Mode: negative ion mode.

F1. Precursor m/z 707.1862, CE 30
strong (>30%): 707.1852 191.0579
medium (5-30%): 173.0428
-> Best ion formula, uncertain: C32H35O18-. A better scan would help confirm this. RT = 128 s

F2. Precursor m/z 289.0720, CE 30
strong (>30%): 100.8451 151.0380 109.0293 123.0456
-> Ion formula C15H13O6-; adduct and structure open. Some main peaks are unassigned, so the spectrum may be mixed. RT = 129 s

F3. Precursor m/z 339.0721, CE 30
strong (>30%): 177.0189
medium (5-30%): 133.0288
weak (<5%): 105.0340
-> [M-H]- of C15H16O9; a weak lead is Esculin, O=c1ccc2cc(OC3OC(CO)C(O)C(O)C3O)c(O)cc2o1 or something close to it. Likely class: Coumarins and derivatives. Confidence 0.52. RT = 130 s.
Ranked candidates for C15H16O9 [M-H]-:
- 0.52 Esculin, O=c1ccc2cc(OC3OC(CO)C(O)C(O)C3O)c(O)cc2o1
- 0.06 Cichoriin, O=c1ccc2cc(O)c(OC3OC(CO)C(O)C(O)C3O)cc2o1
- 0.04 Daphnin, O=c1ccc2ccc(OC3OC(CO)C(O)C(O)C3O)c(O)c2o1
- 0.38 something else
Peaks:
- 133.0288: C8H5O2-
- 177.0189: C9H5O4-

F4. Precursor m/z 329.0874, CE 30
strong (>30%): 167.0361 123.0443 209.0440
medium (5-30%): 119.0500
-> Ion formula C14H17O9-; adduct and structure open. A better scan would help confirm this. RT = 130 s

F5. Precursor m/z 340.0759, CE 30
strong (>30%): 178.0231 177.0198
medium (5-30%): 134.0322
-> Ion formula C15H15O9-; adduct and structure open. What was isolated is the M+1 isotope of that ion. RT = 132 s

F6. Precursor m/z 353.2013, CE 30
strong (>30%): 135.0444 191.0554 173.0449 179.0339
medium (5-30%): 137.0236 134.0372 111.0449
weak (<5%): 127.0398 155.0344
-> Tentative formulas, best first: C16H33O6S-, score 0.41. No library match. The spectrum may be mixed. RT = 133 s

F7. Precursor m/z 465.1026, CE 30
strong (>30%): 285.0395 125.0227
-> Ion C21H21O12-, likely [M-H]- of C21H22O12; structure open. A better scan would help confirm this. Confidence 0.77. RT = 134 s.
Peaks:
- 285.0395: C15H9O6-

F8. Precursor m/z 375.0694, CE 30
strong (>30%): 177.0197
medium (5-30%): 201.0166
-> [M+Na-2H]- of C16H18O9; a weak lead is Cryptochlorogenic acid, O=C(C=Cc1ccc(O)c(O)c1)OC1C(O)CC(O)(C(=O)O)CC1O or something close to it. Another ion of the same compound would help confirm this. Confidence 0.64. RT = 135 s.
Peaks:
- 177.0197: C9H5O4-
- 201.0166: C9H6NaO4-

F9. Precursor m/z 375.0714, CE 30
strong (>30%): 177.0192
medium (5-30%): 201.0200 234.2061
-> Tentatively Cryptochlorogenic acid, O=C(C=Cc1ccc(O)c(O)c1)OC1C(O)CC(O)(C(=O)O)CC1O (C16H18O9, [M+Na-2H]-). Likely class: Organooxygen compounds. Another ion of the same compound would help confirm this. Confidence 0.51. RT = 135 s.
Peaks:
- 177.0192: C9H5O4-

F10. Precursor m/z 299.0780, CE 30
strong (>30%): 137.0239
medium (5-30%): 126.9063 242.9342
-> Ion C13H15O8-, likely [M-H]- of C13H16O8; structure open. Confidence 0.96. RT = 136 s.
Peaks:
- 137.0239: C7H5O3-

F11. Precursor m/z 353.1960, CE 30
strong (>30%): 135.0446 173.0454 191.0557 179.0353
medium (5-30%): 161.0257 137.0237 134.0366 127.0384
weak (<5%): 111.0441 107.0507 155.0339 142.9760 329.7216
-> Tentative formulas, best first: C19H29O6-, score 0.47. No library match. The spectrum may be mixed. RT = 138 s

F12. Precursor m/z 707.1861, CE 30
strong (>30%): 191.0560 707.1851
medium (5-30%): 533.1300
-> Best ion formula, uncertain: C32H35O18-. Confidence 0.81. RT = 139 s.
Ranked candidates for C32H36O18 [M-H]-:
- 0.13 O=C(OC1CC(O)(C(=O)O)CC(O)C1O)C1C(C(=O)OC2CC(O)(C(=O)O)CC(O)C2O)C(c2ccc(O)c(O)c2)C1c1ccc(O)c(O)c1
- 0.87 something else
Peaks:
- 191.0560: C7H11O6-
- 533.1300: C25H25O13-
- 707.1851: precursor

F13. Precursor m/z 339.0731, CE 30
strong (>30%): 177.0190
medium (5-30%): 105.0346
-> [M-H]- of C15H16O9; a weak lead is Esculin, O=c1ccc2cc(OC3OC(CO)C(O)C(O)C3O)c(O)cc2o1 or something close to it. Likely class: Coumarins and derivatives. Confidence 0.52. RT = 140 s.
Ranked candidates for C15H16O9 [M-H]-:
- 0.52 Esculin, O=c1ccc2cc(OC3OC(CO)C(O)C(O)C3O)c(O)cc2o1
- 0.06 Cichoriin, O=c1ccc2cc(O)c(OC3OC(CO)C(O)C(O)C3O)cc2o1
- 0.04 Daphnin, O=c1ccc2ccc(OC3OC(CO)C(O)C(O)C3O)c(O)c2o1
- 0.38 something else
Peaks:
- 105.0346: C7H5O-
- 177.0190: C9H5O4-

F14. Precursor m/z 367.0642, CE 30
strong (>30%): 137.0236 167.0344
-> Best ion formula, uncertain: C14H16NaO10-. Another ion of the same compound would help confirm this. Confidence 0.58. RT = 141 s.
Peaks:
- 137.0236: C7H5O3-
- 167.0344: C8H7O4-

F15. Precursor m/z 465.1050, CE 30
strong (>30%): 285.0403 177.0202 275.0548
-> [M-H]- of C21H22O12; a weak lead is Taxifolin 7-glucoside, O=C1c2c(O)cc(OC3OC(CO)C(O)C(O)C3O)cc2OC(c2ccc(O)c(O)c2)C1O or something close to it. Likely class: Flavonoids. Confidence 0.53. RT = 144 s.
Ranked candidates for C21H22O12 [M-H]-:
- 0.12 Taxifolin 7-glucoside, O=C1c2c(O)cc(OC3OC(CO)C(O)C(O)C3O)cc2OC(c2ccc(O)c(O)c2)C1O
- 0.07 Helicioside B, O=C1c2c(OC3OC(CO)C(O)C(O)C3O)cc(O)cc2OC(c2ccc(O)c(O)c2)C1O
- 0.05 O=C1c2c(OC3OC(CO)C(O)C(O)C3O)cc(O)cc2OC1(O)Cc1ccc(O)c(O)c1
- 0.76 something else
Peaks:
- 177.0202: C9H5O4-
- 275.0548: C14H11O6-
- 285.0403: C15H9O6-

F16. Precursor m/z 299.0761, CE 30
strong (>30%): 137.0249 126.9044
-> Ion C13H15O8-, likely [M-H]- of C13H16O8; structure open. Confidence 0.95. RT = 146 s.
Peaks:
- 137.0249: C7H5O3-

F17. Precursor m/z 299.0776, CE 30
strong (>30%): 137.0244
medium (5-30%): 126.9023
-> Ion C13H15O8-, likely [M-H]- of C13H16O8; structure open. Confidence 0.97. RT = 146 s.
Peaks:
- 137.0244: C7H5O3-

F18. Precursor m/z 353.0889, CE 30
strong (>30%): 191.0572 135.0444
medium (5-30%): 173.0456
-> Ion formula C16H17O9-; adduct and structure open. RT = 147 s

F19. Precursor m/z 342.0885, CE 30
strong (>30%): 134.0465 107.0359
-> [M+HCOO]- of C11H15N5O3S; probably 5'-methylthioadenosine, CSCC1OC(n2cnc3c(N)ncnc32)C(O)C1O or a near isomer. Confidence 0.75. RT = 147 s.
Ranked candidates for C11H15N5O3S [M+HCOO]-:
- 0.14 5'-methylthioadenosine, CSCC1OC(n2cnc3c(N)ncnc32)C(O)C1O
- 0.86 something else
Peaks:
- 107.0359: C4H3N4-

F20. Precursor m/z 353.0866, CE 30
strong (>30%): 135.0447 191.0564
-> [M-H]- of C16H18O9: Chlorogenic Acid, O=C(C=Cc1ccc(O)c(O)c1)OC1CC(O)(C(=O)O)CC(O)C1O, or an isomer much like it. Confidence 0.94. RT = 148 s.
Ranked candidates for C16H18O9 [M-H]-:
- 0.46 Chlorogenic Acid, O=C(C=Cc1ccc(O)c(O)c1)OC1CC(O)(C(=O)O)CC(O)C1O
- 0.12 Cryptochlorogenic acid, O=C(C=Cc1ccc(O)c(O)c1)OC1C(O)CC(O)(C(=O)O)CC1O
- 0.42 something else
Peaks:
- 135.0447: C8H7O2-
- 191.0564: C7H11O6-

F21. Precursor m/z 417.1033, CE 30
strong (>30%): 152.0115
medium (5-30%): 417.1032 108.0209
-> [M-H]- of C17H22O12; a weak lead is O=C(O)c1cc(OC2OCC(O)C(O)C2OC2OCC(O)(CO)C2O)ccc1O or something close to it. Likely class: Organooxygen compounds. Confidence 0.52. RT = 151 s.
Ranked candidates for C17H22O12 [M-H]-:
- 0.30 O=C(O)c1cc(OC2OCC(O)C(O)C2OC2OCC(O)(CO)C2O)ccc1O
- 0.70 something else
Peaks:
- 108.0209: C6H4O2-•
- 152.0115: C7H4O4-•
- 417.1032: precursor

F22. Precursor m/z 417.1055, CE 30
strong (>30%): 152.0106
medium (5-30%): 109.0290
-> Ion C17H21O12-, likely [M-H]- of C17H22O12; structure open. A better scan would help confirm this. Confidence 0.75. RT = 151 s.
Ranked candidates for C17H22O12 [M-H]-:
- 0.32 O=C(O)c1cc(OC2OCC(O)C(O)C2OC2OCC(O)(CO)C2O)ccc1O
- 0.68 something else
Peaks:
- 109.0290: C6H5O2-
- 152.0106: C7H4O4-•

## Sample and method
Organism: Ipomoea batatas
Acquired on: Shimadzu LCMS-9030
Sample: method: reversed-phase C18, negative mode, Shimadzu LCMS-9030 qTOF; material: leaves; extract: 80% methanol; strain: Bellevue; sample source: leaves Biological Replication; number: 4
Dataset: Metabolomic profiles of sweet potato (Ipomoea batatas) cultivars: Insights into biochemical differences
